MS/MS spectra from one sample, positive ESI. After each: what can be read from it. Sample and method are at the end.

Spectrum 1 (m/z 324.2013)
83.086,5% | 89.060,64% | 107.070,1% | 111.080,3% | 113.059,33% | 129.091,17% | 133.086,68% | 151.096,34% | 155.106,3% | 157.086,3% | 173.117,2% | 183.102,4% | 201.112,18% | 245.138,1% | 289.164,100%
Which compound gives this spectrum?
Ion formula probably C14H30NO7+. Estimated probability 0.51. RT = 2.6 min.
Peak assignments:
- 83.086 C6H11+
- 89.060 C4H9O2+
- 113.059 C6H9O2+
- 129.091 C7H13O2+
- 133.086 C6H13O3+
- 151.096 C6H15O4+
- 289.164 C14H25O6+

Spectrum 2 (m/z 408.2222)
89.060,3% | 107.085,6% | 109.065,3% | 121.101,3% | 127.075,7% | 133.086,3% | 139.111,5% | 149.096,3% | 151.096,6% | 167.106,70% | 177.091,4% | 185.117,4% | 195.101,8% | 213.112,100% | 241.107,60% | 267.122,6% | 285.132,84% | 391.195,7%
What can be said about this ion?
C18H34NO9+; most likely C18H30O9 as [M+NH4]+. No structure assigned. A better scan would help confirm this. Estimated probability 0.81. RT = 2.6 min.
Peak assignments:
- 107.085 C8H11+
- 127.075 C7H11O2+
- 139.111 C9H15O+
- 151.096 C6H15O4+
- 167.106 C10H15O2+
- 177.091 C11H13O2+
- 185.117 C10H17O3+
- 195.101 C11H15O3+
- 213.112 C11H17O4+
- 391.195 C18H31O9+

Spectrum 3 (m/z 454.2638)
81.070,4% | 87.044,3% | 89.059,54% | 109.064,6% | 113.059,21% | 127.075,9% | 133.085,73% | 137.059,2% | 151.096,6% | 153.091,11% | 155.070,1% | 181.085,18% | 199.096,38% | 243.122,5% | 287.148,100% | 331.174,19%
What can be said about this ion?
C20H40NO10+; most likely C20H36O10 as [M+NH4]+. No structure assigned. Estimated probability 0.97. RT = 2.8 min.
Peak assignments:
- 89.059 C4H9O2+
- 109.064 C7H9O+
- 113.059 C6H9O2+
- 127.075 C7H11O2+
- 133.085 C6H13O3+
- 151.096 C6H15O4+
- 153.091 C9H13O2+
- 181.085 C10H13O3+
- 199.096 C10H15O4+
- 243.122 C12H19O5+

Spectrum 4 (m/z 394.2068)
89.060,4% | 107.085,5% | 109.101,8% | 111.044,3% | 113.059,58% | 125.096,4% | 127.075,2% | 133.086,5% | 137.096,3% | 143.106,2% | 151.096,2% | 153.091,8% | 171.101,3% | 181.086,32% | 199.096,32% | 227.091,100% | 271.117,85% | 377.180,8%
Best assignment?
By mass alone: 113.059 C6H9O2+, 109.101 C8H13+, 107.085 C8H11+. No confident formula. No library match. RT = 2.4 min

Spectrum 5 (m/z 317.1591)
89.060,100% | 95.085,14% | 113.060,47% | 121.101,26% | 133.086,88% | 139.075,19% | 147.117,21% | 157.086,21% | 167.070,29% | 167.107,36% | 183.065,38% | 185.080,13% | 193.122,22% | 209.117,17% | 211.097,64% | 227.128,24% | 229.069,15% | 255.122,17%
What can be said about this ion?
Ion formula probably C15H25O7+. A better scan would help confirm this. Estimated probability 0.80. RT = 2.5 min.
Peak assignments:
- 89.060 C4H9O2+
- 95.085 C7H11+
- 113.060 C6H9O2+
- 121.101 C9H13+
- 133.086 C6H13O3+
- 139.075 C8H11O2+
- 147.117 C11H15+
- 157.086 C8H13O3+
- 167.070 C9H11O3+
- 167.107 C10H15O2+
- 183.065 C9H11O4+
- 185.080 C9H13O4+
- 193.122 C12H17O2+
- 209.117 C12H17O3+
- 211.097 C11H15O4+
- 227.128 C12H19O4+
- 255.122 C13H19O5+

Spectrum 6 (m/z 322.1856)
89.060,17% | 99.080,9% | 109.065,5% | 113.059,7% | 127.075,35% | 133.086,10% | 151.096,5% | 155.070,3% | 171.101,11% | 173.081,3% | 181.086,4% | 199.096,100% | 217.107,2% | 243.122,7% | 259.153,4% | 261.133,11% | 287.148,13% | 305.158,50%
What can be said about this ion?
C14H28NO7+; most likely C14H24O7 as [M+NH4]+. No structure assigned. Estimated probability 0.92. RT = 2.5 min.
Peak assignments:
- 89.060 C4H9O2+
- 99.080 C6H11O+
- 109.065 C7H9O+
- 113.059 C6H9O2+
- 127.075 C7H11O2+
- 133.086 C6H13O3+
- 151.096 C6H15O4+
- 171.101 C9H15O3+
- 243.122 C12H19O5+
- 259.153 C13H23O5+
- 261.133 C12H21O6+
- 287.148 C14H23O6+
- 305.158 C14H25O7+

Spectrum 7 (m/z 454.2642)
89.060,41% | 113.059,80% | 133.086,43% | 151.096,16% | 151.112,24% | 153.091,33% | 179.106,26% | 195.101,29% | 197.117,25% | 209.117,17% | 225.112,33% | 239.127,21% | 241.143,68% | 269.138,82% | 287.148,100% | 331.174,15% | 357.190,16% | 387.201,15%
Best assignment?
C20H40NO10+; most likely C20H36O10 as [M+NH4]+. No structure assigned. A better scan would help confirm this. Estimated probability 0.82. RT = 2.7 min.
Peak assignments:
- 89.060 C4H9O2+
- 113.059 C6H9O2+
- 133.086 C6H13O3+
- 151.096 C6H15O4+
- 151.112 C10H15O+
- 153.091 C9H13O2+
- 179.106 C11H15O2+
- 195.101 C11H15O3+
- 197.117 C11H17O3+
- 209.117 C12H17O3+
- 225.112 C12H17O4+
- 239.127 C13H19O4+
- 241.143 C13H21O4+
- 357.190 C18H29O7+
- 387.201 C19H31O8+

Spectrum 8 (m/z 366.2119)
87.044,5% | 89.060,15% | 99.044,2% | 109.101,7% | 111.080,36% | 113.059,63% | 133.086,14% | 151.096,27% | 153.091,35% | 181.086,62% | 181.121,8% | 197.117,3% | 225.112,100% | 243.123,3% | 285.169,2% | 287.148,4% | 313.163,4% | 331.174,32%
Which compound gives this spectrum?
C16H32NO8+; most likely C16H28O8 as [M+NH4]+. No structure assigned. A better scan would help confirm this. Estimated probability 0.79. RT = 2.4 min.
Peak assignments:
- 87.044 C4H7O2+
- 89.060 C4H9O2+
- 109.101 C8H13+
- 111.080 C7H11O+
- 113.059 C6H9O2+
- 133.086 C6H13O3+
- 151.096 C6H15O4+
- 153.091 C9H13O2+
- 181.086 C10H13O3+
- 287.148 C14H23O6+
- 313.163 C16H25O6+
- 331.174 C16H27O7+

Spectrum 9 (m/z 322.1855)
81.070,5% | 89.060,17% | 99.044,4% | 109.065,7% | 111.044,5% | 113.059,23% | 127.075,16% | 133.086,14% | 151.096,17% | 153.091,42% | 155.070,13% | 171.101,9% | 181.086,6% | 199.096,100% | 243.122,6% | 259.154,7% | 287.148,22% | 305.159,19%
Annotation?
C14H28NO7+; most likely C14H24O7 as [M+NH4]+. No structure assigned. Estimated probability 0.80. RT = 2.4 min.
Peak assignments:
- 81.070 C6H9+
- 89.060 C4H9O2+
- 99.044 C5H7O2+
- 109.065 C7H9O+
- 111.044 C6H7O2+
- 113.059 C6H9O2+
- 127.075 C7H11O2+
- 133.086 C6H13O3+
- 151.096 C6H15O4+
- 153.091 C9H13O2+
- 155.070 C8H11O3+
- 171.101 C9H15O3+
- 243.122 C12H19O5+
- 259.154 C13H23O5+
- 287.148 C14H23O6+
- 305.159 C14H25O7+

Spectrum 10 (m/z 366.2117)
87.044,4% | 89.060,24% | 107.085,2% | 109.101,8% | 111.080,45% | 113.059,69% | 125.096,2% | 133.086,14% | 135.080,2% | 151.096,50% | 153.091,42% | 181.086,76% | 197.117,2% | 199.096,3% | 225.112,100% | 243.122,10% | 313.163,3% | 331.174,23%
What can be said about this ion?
Ion formula probably C16H32NO8+. Another ion of the same compound would help confirm this. Estimated probability 0.78. RT = 2.3 min.
Peak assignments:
- 89.060 C4H9O2+
- 109.101 C8H13+
- 111.080 C7H11O+
- 113.059 C6H9O2+
- 133.086 C6H13O3+
- 151.096 C6H15O4+
- 153.091 C9H13O2+
- 181.086 C10H13O3+
- 331.174 C16H27O7+

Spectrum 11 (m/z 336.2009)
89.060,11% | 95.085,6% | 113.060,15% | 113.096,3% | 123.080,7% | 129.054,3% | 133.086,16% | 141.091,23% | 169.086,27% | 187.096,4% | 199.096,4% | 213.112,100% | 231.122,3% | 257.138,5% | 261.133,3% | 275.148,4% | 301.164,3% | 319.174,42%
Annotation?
C15H30NO7+; most likely C15H26O7 as [M+NH4]+. No structure assigned. A better scan would help confirm this. Estimated probability 0.78. RT = 2.5 min.
Peak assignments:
- 89.060 C4H9O2+
- 95.085 C7H11+
- 113.060 C6H9O2+
- 123.080 C8H11O+
- 133.086 C6H13O3+
- 141.091 C8H13O2+
- 169.086 C9H13O3+
- 257.138 C13H21O5+
- 319.174 C15H27O7+

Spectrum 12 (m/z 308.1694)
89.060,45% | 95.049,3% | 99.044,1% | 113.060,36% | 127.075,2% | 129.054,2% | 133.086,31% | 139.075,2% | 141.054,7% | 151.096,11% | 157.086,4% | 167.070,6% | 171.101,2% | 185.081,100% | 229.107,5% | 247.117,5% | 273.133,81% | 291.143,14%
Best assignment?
C13H26NO7+; most likely C13H22O7 as [M+NH4]+. No structure assigned. A better scan would help confirm this. Estimated probability 0.76. RT = 2.3 min.
Peak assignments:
- 89.060 C4H9O2+
- 113.060 C6H9O2+
- 133.086 C6H13O3+
- 141.054 C7H9O3+
- 151.096 C6H15O4+
- 167.070 C9H11O3+
- 229.107 C11H17O5+
- 247.117 C11H19O6+
- 273.133 C13H21O6+
- 291.143 C13H23O7+

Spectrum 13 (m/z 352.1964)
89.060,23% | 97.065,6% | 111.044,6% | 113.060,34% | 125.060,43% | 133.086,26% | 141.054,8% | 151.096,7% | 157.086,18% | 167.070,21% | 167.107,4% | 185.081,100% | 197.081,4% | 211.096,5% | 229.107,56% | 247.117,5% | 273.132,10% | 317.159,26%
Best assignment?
Precursor loses H2O + NH3 to 317.159. Candidate ion formulas, none certain: C15H30NO8+, score 0.69. If right, neutral C15H26O8, [M+NH4]+. If C15H30NO8+: assigned ions: 317.159 C15H25O7+, 273.132 C13H21O6+, 247.117 C11H19O6+, 185.081 C9H13O4+, 167.107 C10H15O2+, 167.070 C9H11O3+, 157.086 C8H13O3+, 151.096 C6H15O4+, 141.054 C7H9O3+, 133.086 C6H13O3+, 125.060 C7H9O2+, 113.060 C6H9O2+, 111.044 C6H7O2+, 97.065 C6H9O+, 89.060 C4H9O2+. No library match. RT = 2.4 min

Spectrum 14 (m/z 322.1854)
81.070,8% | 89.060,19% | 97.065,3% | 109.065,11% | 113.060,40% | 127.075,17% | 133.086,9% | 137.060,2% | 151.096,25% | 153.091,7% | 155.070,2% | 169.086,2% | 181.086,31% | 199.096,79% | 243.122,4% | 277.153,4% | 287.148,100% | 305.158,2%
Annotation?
C14H28NO7+; most likely C14H24O7 as [M+NH4]+. No structure assigned. Estimated probability 0.81. RT = 2.6 min.
Peak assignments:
- 81.070 C6H9+
- 89.060 C4H9O2+
- 109.065 C7H9O+
- 113.060 C6H9O2+
- 127.075 C7H11O2+
- 133.086 C6H13O3+
- 151.096 C6H15O4+
- 153.091 C9H13O2+
- 243.122 C12H19O5+
- 287.148 C14H23O6+

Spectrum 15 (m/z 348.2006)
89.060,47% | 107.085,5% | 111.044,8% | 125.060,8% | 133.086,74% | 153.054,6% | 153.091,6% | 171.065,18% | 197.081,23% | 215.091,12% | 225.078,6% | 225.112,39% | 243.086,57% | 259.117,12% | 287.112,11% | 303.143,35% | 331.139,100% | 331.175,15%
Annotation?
C16H30NO7+; most likely C16H26O7 as [M+NH4]+. No structure assigned. Much of the strong signal is not assigned to this ion. RT = 2.6 min

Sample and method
Species: Homo sapiens
Instrument: Q Exactive
Preparation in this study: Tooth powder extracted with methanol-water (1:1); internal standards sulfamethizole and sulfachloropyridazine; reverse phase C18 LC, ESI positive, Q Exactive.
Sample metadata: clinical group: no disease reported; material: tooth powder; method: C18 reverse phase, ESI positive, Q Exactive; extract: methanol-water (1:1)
Data set: phase2 1000 teeth
